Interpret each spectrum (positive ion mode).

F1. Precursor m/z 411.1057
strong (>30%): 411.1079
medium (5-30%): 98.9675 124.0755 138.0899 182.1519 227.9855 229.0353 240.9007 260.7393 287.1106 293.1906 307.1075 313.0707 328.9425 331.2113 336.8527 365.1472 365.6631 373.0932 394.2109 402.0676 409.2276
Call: Best ion formula, uncertain: C20H20NaO8+. Retention time: 208 s.

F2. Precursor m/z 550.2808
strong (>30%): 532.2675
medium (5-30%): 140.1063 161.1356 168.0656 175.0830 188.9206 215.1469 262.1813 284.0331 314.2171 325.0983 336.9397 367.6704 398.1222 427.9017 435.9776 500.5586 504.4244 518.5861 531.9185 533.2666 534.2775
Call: Best ion formula, uncertain: C27H45NNaO7S+. This ion alone may not settle the call. (p = 0.76). Retention time: 178 s.
Assigned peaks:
  m/z 140.1063 C8H14NO+
  m/z 161.1356 C9H21S+
  m/z 168.0656 C8H10NO3+
  m/z 215.1469 C12H23OS+
  m/z 262.1813 C16H24NO2+
  m/z 398.1222 C16H25NNaO7S+
  m/z 532.2675 C27H43NNaO6S+

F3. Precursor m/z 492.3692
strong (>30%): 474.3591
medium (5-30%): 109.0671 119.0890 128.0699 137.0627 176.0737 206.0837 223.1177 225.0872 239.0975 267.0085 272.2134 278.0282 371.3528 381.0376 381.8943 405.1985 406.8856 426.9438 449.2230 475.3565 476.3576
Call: Best ion formula, uncertain: C29H50NO5+. Retention time: 205 s.

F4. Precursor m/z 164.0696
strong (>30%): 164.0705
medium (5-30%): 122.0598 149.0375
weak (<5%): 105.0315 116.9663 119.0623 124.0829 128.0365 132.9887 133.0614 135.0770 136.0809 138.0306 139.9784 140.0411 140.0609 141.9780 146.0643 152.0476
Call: Best ion formula, uncertain: C9H10NO2+. This scan alone may not settle the call. Retention time: 139 s.

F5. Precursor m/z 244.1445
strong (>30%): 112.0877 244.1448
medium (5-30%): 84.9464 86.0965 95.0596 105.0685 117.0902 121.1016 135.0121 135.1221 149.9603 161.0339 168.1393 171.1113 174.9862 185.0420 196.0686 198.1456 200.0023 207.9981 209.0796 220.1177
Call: C14H18N3O+; most likely C14H17N3O as [M+H]+. No structure assigned. Retention time: 121 s.

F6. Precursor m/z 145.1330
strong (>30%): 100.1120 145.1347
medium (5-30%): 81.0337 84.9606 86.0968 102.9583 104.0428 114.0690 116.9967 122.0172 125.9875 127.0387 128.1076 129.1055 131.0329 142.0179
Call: C7H17N2O+; most likely C7H16N2O as [M+H]+. No structure assigned. Likely class: Carboxylic acids and derivatives. (p = 0.76). Retention time: 46 s.
Assigned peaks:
  m/z 86.0968 C5H12N+
  m/z 100.1120 C6H14N+
  m/z 128.1076 C7H14NO+
  m/z 145.1347 C7H17N2O+ (precursor)
Chance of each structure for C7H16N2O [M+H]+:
  Milacemide, CCCCCNCC(N)=O (0.39)
  other (0.61)

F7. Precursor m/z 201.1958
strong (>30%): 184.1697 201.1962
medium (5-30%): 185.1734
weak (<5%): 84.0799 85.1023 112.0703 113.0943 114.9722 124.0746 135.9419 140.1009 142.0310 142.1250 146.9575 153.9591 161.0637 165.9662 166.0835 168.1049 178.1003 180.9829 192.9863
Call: C11H25N2O+; most likely C11H24N2O as [M+H]+. No structure assigned. This scan alone may not settle the call. (p = 0.85). Retention time: 156 s.
Assigned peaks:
  m/z 184.1697 C11H22NO+
  m/z 201.1962 C11H25N2O+ (precursor)

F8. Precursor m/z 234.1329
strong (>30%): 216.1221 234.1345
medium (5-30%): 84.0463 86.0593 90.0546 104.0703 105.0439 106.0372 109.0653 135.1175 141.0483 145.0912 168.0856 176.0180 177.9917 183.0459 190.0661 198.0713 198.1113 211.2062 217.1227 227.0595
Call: Best ion formula, uncertain: C10H20NO5+. Retention time: 71 s.

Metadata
Organism: Homo sapiens
Mass spectrometer: impact
Sample: clinical group: healthy; material: feces; extract: ethanol-water (9:1); method: C18 reverse phase, ESI positive, Maxis Impact HD; time: day 24
Study: Malawi Legume Study
Keywords: Stool, metabolomics
Accession: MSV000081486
